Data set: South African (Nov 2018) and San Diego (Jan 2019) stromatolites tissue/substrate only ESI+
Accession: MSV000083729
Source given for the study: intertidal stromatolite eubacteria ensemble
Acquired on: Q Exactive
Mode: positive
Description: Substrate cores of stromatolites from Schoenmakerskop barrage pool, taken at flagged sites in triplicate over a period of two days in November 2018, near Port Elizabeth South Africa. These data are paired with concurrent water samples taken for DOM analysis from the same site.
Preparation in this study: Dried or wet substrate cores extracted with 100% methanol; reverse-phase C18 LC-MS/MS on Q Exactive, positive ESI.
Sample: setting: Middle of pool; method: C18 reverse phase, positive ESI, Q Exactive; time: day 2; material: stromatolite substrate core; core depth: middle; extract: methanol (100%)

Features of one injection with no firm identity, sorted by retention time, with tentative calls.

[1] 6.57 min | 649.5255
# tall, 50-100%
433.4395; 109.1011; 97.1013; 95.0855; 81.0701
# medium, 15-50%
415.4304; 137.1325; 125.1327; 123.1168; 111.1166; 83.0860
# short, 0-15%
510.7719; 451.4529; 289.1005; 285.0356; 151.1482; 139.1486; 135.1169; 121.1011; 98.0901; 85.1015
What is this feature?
Ion formula C36H73O9+; adduct and structure open. Class: Fatty Acyls.

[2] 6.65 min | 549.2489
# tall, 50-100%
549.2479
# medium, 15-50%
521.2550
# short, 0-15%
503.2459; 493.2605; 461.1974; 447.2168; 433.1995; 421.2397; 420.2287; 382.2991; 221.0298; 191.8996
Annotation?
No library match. Tentative formulas, best first: C27H42NaO8S+ (score 0.18, explains 90%). Precursor loses CO to 521.2550.

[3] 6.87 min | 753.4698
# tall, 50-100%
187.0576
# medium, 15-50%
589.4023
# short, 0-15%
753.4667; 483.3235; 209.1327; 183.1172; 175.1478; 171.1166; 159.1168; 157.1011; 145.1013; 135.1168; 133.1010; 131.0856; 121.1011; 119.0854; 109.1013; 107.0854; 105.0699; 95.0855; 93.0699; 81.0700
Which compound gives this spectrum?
Ion C46H66NaO7+, likely [M+Na]+ of C46H66O7; structure open.
Candidates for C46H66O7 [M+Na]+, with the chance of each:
  Myxoxanthophyll, CC(C=CC=C(C)C=CC=C(C)C=CC(OC1OC(C)C(O)C(O)C1O)C(C)(C)O)=CC=CC=C(C)C=CC=C(C)C=CC1=C(C)CC(O)CC1(C)C: 16%
  none of these: 84%

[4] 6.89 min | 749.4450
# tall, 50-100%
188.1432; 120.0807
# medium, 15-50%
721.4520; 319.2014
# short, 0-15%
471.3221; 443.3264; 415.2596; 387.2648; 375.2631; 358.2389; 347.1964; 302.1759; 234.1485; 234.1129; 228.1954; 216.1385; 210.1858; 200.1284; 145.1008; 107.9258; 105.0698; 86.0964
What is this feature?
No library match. Formula: undetermined. Precursor loses CO to 721.4520. Fragments with one fitting formula: 120.0807 C8H10N+, 105.0698 C8H9+, 86.0964 C5H12N+. Possible markers: 120.0807 (phenylalanine immonium).

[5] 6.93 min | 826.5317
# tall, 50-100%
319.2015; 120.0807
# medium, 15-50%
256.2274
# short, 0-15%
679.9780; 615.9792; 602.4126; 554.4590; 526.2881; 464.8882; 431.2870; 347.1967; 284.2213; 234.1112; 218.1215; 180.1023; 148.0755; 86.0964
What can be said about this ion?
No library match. Formula: undetermined. Fragments with one fitting formula: 120.0807 C8H10N+, 86.0964 C5H12N+. Possible markers: 120.0807 (phenylalanine immonium).

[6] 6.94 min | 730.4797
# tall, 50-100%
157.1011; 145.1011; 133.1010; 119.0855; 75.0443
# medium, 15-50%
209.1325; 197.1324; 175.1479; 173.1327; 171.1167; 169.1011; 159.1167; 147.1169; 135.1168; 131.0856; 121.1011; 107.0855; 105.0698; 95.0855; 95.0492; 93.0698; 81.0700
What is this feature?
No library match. Tentative formulas, best first: C42H69NO7P+ (score 0.31, explains 100%). Fragments with one fitting formula: 159.1167 C12H15+, 157.1011 C12H13+, 145.1011 C11H13+, 133.1010 C10H13+, 121.1011 C9H13+, 119.0855 C9H11+, 107.0855 C8H11+, 75.0443 C3H7O2+.

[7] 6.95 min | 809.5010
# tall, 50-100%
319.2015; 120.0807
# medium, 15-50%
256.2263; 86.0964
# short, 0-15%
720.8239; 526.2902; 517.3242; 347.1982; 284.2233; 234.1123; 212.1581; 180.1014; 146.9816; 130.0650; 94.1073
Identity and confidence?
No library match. Formula: undetermined. Fragments with one fitting formula: 120.0807 C8H10N+, 86.0964 C5H12N+. Possible markers: 120.0807 (phenylalanine immonium), 86.0964 (leucine or isoleucine immonium).

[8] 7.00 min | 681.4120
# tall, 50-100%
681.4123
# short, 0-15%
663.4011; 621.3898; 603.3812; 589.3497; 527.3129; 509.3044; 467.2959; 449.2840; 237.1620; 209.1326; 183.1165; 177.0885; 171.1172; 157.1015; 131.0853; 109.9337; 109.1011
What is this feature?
[M+Na]+ of C42H58O6; best candidate, uncertain: Fucoxanthin, CC(=O)OC1CC(C)(C)C(=C=CC(C)=CC=CC(C)=CC=CC=C(C)C=CC=C(C)C(=O)CC23OC2(C)CC(O)CC3(C)C)C(C)(O)C1. Class: Prenol lipids.
Candidates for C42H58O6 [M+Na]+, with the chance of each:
  Fucoxanthin, CC(=O)OC1CC(C)(C)C(=C=CC(C)=CC=CC(C)=CC=CC=C(C)C=CC=C(C)C(=O)CC23OC2(C)CC(O)CC3(C)C)C(C)(O)C1: 67%
  none of these: 33%

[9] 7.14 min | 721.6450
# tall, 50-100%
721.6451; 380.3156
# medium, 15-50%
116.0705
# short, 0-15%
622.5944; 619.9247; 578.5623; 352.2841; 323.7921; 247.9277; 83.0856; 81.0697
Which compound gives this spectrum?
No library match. Tentative formulas, best first: C44H85N2O5+ (score 0.65, explains 81%). Fragments with one fitting formula: 116.0705 C5H10NO2+, 83.0856 C6H11+, 81.0697 C6H9+.

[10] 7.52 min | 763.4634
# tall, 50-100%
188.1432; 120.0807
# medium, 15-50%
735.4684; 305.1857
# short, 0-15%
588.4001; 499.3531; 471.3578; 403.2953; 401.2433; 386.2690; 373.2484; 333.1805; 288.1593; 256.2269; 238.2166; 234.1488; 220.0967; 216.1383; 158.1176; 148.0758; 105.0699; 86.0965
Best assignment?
Ion C43H63N4O8+, likely [M+H]+ of C43H62N4O8; structure open.

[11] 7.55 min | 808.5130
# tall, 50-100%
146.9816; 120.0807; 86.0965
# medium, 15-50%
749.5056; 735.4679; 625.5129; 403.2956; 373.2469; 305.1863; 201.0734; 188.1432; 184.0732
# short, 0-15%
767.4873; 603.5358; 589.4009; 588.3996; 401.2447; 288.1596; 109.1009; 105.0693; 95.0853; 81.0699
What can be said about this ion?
Best ion formula, uncertain: C44H75NO10P+. Class: Glycerophospholipids. This scan alone may not settle the call.

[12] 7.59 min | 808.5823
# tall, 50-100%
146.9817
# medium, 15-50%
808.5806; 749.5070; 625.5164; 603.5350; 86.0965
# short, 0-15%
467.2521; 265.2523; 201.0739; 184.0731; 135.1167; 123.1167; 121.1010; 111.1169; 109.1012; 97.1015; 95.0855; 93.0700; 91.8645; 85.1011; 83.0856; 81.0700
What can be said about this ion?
Ion C44H84NNaO8P+, likely [M+Na]+ of C44H84NO8P; structure open.

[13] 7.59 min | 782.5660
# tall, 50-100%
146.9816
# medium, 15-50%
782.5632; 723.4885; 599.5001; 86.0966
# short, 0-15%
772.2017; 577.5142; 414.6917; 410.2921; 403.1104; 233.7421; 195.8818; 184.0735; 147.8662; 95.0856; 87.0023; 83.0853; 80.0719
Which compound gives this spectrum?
Likely the lipid PC 34:1 (C42H82NO8P, [M+Na]+).

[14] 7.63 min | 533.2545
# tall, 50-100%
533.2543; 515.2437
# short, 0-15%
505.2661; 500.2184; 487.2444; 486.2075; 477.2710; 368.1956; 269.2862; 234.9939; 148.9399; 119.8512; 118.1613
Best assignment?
Ion C33H33N4O3+, likely [M+H]+ of C33H32N4O3; structure open. Class: Tetrapyrroles and derivatives.

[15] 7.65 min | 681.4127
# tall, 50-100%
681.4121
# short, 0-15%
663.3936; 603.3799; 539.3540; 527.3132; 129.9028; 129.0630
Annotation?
[M+Na]+ of C42H58O6; probably Fucoxanthin, CC(=O)OC1CC(C)(C)C(=C=CC(C)=CC=CC(C)=CC=CC=C(C)C=CC=C(C)C(=O)CC23OC2(C)CC(O)CC3(C)C)C(C)(O)C1 or a near isomer.
Candidates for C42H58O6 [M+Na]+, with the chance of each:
  Fucoxanthin, CC(=O)OC1CC(C)(C)C(=C=CC(C)=CC=CC(C)=CC=CC=C(C)C=CC=C(C)C(=O)CC23OC2(C)CC(O)CC3(C)C)C(C)(O)C1: 44%
  CC(=O)OC1CC(C)(C)C2(C=CC(C)=CC=CC(C)=CC=CC=C(C)C=CC=C(C)C(=O)CC34OC3(C)CC(O)CC4(C)C)OC2(C)C1: 5%
  CC(=O)OC1CC(C)(C)C(=CCC(C)=CC=CC(C)=CC=CC=C(C)C=CC=C(C)C(=O)CC23OC2(C)CC(O)CC32CC2)C(C)(O)C1: 4%
  CC(=O)OC1CC(C)(C)C(=CCC(C)=CC=CC(C)=CC=CC=C(C)C=CC=C(C)C(=O)CC23OC2(C)CC(O)C2CC23C)C(C)(O)C1: 4%
  CC(=O)OC1CC(C)(C)C(=CCC(C)=CC=CC(C)=CCCC=C(C)C=CC=C(C)C(=O)CC23OC2(C)CC(O)C2CC23C)C2(O)CC12: 3%
  none of these: 40%

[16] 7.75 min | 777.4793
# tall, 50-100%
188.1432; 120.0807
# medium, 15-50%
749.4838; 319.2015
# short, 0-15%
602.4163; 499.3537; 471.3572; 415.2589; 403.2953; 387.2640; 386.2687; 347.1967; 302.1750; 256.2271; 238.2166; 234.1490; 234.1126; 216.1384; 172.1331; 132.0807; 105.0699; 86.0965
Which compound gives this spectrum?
Ion C44H65N4O8+, likely [M+H]+ of C44H64N4O8; structure open. Class: Peptidomimetics.

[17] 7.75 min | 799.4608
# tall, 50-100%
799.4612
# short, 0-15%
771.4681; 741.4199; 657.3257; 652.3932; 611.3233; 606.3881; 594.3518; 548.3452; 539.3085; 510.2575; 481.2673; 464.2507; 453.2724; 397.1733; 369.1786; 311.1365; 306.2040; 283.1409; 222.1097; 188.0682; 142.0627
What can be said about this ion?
Ion C44H64N4NaO8+, likely [M+Na]+ of C44H64N4O8; structure open. This ion alone may not settle the call.

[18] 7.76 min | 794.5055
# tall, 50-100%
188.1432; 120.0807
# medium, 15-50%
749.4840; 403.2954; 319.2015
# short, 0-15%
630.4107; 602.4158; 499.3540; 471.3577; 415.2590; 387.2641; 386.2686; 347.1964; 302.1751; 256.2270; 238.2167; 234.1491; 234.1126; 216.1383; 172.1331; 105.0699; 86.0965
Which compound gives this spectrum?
Ion C44H68N5O8+, likely [M+NH4]+ of C44H64N4O8; structure open.

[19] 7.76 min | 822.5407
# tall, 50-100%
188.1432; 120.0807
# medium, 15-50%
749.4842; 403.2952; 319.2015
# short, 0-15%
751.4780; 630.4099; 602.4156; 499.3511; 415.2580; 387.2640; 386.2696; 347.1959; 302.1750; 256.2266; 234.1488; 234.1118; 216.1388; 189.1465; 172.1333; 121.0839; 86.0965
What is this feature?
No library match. Formula: undetermined. Fragments with one fitting formula: 120.0807 C8H10N+, 86.0965 C5H12N+. Possible markers: 120.0807 (phenylalanine immonium).

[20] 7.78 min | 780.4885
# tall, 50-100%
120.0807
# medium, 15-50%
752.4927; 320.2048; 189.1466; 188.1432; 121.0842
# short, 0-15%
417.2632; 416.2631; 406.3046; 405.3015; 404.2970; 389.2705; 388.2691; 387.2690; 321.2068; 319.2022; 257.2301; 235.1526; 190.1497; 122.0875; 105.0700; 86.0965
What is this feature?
Best ion formula, uncertain: C43H66N5O8+. This scan alone may not settle the call.

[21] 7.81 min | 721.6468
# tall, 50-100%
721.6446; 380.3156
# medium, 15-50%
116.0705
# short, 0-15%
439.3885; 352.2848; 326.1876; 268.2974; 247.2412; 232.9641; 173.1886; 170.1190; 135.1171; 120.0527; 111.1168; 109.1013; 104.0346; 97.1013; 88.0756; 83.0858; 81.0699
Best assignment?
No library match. Tentative formulas, best first: C44H85N2O5+ (score 0.37, explains 86%). Fragments with one fitting formula: 116.0705 C5H10NO2+, 109.1013 C8H13+, 97.1013 C7H13+, 88.0756 C4H10NO+, 83.0858 C6H11+, 81.0699 C6H9+.

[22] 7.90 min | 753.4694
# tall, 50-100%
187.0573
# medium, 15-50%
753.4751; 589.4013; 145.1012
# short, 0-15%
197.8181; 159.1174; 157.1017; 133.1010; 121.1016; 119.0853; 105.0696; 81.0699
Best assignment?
Ion C46H66NaO7+, likely [M+Na]+ of C46H66O7; structure open.
Candidates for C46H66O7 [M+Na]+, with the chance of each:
  Myxoxanthophyll, CC(C=CC=C(C)C=CC=C(C)C=CC(OC1OC(C)C(O)C(O)C1O)C(C)(C)O)=CC=CC=C(C)C=CC=C(C)C=CC1=C(C)CC(O)CC1(C)C: 15%
  none of these: 85%
